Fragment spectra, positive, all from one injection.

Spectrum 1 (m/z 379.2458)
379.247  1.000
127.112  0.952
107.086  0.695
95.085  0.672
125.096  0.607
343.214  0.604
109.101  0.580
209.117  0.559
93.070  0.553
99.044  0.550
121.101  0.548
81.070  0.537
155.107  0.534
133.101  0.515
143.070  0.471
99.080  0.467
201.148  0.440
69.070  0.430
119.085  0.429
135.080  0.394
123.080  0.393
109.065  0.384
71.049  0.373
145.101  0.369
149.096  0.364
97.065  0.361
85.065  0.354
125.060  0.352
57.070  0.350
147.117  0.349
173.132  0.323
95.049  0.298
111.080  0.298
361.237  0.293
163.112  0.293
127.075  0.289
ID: Fragment formulas: 127.112 C8H15O+, 107.086 C8H11+, 95.085 C7H11+. Ion formula probably C22H35O5+. Estimated probability 0.74. Eluted at 3.6 min.

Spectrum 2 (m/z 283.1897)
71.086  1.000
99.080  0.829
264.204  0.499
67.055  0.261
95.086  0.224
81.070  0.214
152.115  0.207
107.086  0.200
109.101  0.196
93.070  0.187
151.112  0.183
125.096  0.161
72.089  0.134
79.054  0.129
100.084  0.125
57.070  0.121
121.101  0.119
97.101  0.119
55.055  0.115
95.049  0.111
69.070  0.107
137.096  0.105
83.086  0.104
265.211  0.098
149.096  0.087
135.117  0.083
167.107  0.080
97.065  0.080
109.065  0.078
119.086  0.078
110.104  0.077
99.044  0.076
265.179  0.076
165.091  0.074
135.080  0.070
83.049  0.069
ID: Peaks explained: 99.080 C6H11O+, 95.086 C7H11+, 71.086 C5H11+, 67.055 C5H7+. Tentatively the lipid FA 16:3;O2 (C16H26O4, [M+H]+). Estimated probability 0.52. Eluted at 3.7 min.

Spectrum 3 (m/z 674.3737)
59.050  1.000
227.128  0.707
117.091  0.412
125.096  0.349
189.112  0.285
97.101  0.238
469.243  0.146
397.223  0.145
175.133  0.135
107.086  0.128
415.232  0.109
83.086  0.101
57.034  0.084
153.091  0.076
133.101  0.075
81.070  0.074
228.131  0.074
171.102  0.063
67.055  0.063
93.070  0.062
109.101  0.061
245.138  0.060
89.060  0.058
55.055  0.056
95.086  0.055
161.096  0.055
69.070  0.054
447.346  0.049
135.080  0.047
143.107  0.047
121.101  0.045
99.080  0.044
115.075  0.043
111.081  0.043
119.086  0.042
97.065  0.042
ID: Ranked ion formulas (unconfirmed): C33H56NO13+ (score 0.50, explains 97%). Small ions: 171.102 C9H15O3+, 107.086 C8H11+, 97.101 C7H13+, 83.086 C6H11+, 81.070 C6H9+, 67.055 C5H7+, 59.050 C3H7O+, 57.034 C3H5O+. Eluted at 3.7 min.

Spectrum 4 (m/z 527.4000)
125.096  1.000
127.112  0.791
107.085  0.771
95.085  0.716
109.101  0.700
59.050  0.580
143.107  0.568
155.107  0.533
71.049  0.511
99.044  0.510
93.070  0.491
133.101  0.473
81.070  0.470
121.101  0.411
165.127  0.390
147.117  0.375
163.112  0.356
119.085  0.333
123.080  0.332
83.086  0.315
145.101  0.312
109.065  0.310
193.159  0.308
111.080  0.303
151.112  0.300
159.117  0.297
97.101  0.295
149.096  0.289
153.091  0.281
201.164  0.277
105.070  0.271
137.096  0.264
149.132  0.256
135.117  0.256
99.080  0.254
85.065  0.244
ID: Small ions: 147.117 C11H15+, 109.101 C8H13+, 107.085 C8H11+, 95.085 C7H11+, 93.070 C7H9+, 81.070 C6H9+, 71.049 C4H7O+, 59.050 C3H7O+. Eluted at 3.7 min.

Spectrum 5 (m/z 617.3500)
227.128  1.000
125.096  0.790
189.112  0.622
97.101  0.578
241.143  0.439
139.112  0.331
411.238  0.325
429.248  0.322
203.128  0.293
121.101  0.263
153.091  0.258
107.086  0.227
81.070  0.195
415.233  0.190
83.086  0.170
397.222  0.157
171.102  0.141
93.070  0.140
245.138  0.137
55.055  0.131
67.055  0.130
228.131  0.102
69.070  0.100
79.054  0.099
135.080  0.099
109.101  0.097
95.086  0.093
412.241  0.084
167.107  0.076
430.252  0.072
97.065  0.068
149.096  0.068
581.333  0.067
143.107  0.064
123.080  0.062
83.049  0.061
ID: Assigned ions: 227.128 C12H19O4+, 189.112 C9H17O4+, 97.101 C7H13+. Ion formula probably C31H53O12+. Eluted at 3.7 min.

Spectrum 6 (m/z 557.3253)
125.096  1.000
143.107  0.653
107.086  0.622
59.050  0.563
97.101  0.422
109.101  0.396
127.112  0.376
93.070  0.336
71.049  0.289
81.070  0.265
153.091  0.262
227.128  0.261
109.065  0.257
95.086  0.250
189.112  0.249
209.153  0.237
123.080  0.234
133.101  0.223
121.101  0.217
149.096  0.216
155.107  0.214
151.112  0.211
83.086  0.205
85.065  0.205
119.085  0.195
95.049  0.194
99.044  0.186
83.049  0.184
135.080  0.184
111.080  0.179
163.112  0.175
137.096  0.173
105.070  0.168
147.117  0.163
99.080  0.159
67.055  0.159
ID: Ranked ion formulas (unconfirmed): C36H45O5+ (score 0.44, explains 100%). Small ions: 109.101 C8H13+, 107.086 C8H11+, 97.101 C7H13+, 95.086 C7H11+, 93.070 C7H9+, 81.070 C6H9+, 71.049 C4H7O+, 59.050 C3H7O+. Eluted at 3.7 min.

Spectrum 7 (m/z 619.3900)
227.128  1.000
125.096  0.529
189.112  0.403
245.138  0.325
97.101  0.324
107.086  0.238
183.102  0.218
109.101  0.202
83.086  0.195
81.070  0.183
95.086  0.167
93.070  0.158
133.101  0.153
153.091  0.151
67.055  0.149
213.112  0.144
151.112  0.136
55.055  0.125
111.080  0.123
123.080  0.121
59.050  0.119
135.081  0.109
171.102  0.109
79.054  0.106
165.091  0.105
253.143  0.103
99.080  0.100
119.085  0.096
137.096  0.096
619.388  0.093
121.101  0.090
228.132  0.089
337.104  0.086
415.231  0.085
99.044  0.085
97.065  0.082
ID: Ranked ion formulas (unconfirmed): C28H59O14+ (score 0.22, explains 100%). Small ions: 109.101 C8H13+, 107.086 C8H11+, 97.101 C7H13+, 95.086 C7H11+, 93.070 C7H9+, 83.086 C6H11+, 81.070 C6H9+, 67.055 C5H7+. Eluted at 3.8 min.

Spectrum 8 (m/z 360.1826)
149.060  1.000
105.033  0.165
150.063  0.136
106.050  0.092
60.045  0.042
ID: Peaks explained: 149.060 C9H9O2+, 106.050 C3H8NO3+, 105.033 C7H5O+. Ion formula probably C20H26NO5+. Estimated probability 0.53. Eluted at 3.8 min.

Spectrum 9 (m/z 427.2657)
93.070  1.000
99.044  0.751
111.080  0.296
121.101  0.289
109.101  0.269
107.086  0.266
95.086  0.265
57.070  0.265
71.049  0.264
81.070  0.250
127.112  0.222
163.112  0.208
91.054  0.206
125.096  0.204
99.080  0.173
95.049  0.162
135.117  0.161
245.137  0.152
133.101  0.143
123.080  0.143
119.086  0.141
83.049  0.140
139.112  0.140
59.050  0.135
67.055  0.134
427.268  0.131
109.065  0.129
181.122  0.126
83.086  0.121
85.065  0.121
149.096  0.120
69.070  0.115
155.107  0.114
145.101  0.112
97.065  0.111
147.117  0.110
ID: Ranked ion formulas (unconfirmed): C21H40NaO7+ (score 0.14, explains 100%). Small ions: 109.101 C8H13+, 107.086 C8H11+, 95.086 C7H11+, 93.070 C7H9+, 91.054 C7H7+, 81.070 C6H9+, 71.049 C4H7O+, 57.070 C4H9+. Eluted at 3.8 min.

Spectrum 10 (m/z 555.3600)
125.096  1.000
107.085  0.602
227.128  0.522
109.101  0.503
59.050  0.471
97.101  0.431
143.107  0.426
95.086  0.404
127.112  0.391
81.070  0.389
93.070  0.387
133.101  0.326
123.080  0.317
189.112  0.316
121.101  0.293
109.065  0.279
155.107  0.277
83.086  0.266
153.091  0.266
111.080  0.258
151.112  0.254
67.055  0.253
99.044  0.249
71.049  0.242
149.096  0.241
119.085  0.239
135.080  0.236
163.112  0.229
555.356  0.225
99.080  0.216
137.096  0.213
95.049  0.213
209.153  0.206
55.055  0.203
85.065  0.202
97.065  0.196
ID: Ranked ion formulas (unconfirmed): C34H52O4P+ (score 0.13, explains 100%). Small ions: 109.101 C8H13+, 107.085 C8H11+, 97.101 C7H13+, 95.086 C7H11+, 93.070 C7H9+, 83.086 C6H11+, 81.070 C6H9+, 59.050 C3H7O+. Eluted at 3.8 min.

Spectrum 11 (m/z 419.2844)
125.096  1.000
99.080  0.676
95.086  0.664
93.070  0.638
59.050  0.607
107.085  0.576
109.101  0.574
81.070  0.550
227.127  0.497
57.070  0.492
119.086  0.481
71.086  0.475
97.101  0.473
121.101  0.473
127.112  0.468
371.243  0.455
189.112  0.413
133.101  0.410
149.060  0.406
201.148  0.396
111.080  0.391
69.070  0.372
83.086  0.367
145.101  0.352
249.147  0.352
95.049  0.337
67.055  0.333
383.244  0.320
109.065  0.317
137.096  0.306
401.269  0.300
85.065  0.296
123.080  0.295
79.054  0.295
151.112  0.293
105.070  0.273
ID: Small ions: 119.086 C9H11+, 109.101 C8H13+, 107.085 C8H11+, 95.086 C7H11+, 93.070 C7H9+, 81.070 C6H9+, 59.050 C3H7O+, 57.070 C4H9+. Eluted at 3.8 min.

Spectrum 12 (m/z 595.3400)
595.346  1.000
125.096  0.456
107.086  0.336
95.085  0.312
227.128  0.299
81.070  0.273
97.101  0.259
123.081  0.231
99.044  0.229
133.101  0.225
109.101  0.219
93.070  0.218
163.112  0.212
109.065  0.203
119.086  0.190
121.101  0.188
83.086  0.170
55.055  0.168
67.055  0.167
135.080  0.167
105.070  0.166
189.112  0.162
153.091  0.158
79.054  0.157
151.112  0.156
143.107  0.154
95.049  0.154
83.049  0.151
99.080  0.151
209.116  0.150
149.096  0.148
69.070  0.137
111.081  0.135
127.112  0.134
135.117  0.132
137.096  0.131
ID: Ranked ion formulas (unconfirmed): C39H47O5+ (score 0.29, explains 100%). Small ions: 163.112 C11H15O+, 109.101 C8H13+, 109.065 C7H9O+, 107.086 C8H11+, 97.101 C7H13+, 95.085 C7H11+, 93.070 C7H9+, 81.070 C6H9+. Eluted at 3.8 min.

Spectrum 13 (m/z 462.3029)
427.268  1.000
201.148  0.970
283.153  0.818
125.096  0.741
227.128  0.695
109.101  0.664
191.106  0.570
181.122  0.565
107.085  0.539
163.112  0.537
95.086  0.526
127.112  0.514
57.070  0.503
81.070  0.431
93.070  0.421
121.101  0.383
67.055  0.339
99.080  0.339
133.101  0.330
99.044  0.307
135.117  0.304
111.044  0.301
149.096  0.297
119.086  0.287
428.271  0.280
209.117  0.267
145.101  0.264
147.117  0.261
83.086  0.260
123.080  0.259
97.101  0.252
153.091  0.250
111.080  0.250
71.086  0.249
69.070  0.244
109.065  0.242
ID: Ion formula probably C23H44NO8+. A better scan would help confirm this. Estimated probability 0.73. Eluted at 3.9 min.

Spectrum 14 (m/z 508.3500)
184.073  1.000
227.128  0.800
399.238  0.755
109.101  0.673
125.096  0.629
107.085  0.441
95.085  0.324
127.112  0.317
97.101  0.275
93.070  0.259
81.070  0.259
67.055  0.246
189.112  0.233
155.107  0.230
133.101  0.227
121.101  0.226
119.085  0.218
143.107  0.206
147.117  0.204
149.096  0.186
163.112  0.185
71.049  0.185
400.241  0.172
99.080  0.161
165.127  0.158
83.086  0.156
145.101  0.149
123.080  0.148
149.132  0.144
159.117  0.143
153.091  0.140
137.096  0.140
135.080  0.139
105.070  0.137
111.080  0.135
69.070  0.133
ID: Small ions: 119.085 C9H11+, 109.101 C8H13+, 107.085 C8H11+, 97.101 C7H13+, 95.085 C7H11+, 93.070 C7H9+, 81.070 C6H9+, 67.055 C5H7+. Eluted at 3.9 min.

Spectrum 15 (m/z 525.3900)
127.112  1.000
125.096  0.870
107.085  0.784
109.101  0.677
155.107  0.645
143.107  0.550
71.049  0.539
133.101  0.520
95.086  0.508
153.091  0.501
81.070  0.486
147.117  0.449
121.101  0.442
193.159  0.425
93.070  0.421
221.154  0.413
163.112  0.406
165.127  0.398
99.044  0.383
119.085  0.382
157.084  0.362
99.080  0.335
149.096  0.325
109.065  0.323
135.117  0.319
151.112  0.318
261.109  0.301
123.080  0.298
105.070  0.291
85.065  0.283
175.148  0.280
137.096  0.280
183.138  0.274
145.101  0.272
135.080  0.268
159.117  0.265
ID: Ranked ion formulas (unconfirmed): C29H53N2O6+ (score 0.39, explains 100%); C27H58O7P+ (score 0.13, explains 100%). Small ions: 147.117 C11H15+, 119.085 C9H11+, 109.101 C8H13+, 107.085 C8H11+, 95.086 C7H11+, 93.070 C7H9+, 81.070 C6H9+, 71.049 C4H7O+. Eluted at 3.9 min.

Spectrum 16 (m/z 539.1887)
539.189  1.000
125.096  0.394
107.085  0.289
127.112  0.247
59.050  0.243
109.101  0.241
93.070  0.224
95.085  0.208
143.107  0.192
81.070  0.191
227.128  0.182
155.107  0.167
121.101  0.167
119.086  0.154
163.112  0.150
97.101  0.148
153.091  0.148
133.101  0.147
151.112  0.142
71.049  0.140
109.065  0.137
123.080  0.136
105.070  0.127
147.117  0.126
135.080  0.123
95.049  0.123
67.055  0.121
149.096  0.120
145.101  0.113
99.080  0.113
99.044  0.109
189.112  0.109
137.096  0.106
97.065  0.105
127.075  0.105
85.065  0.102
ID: Likely formula C27H32O10 ([M+Na]+, ion C27H32NaO10+). Class: Benzene and substituted derivatives. This ion alone may not settle the call. Estimated probability 0.87. Eluted at 4.0 min.

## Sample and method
Sample origin: Homo sapiens
Mass spectrometer: Q Exactive
Run details: material: oral cavity swab; method: C18 reverse phase, positive ESI, Q Exactive; time: day 8; extract: ethanol-water (9:1)
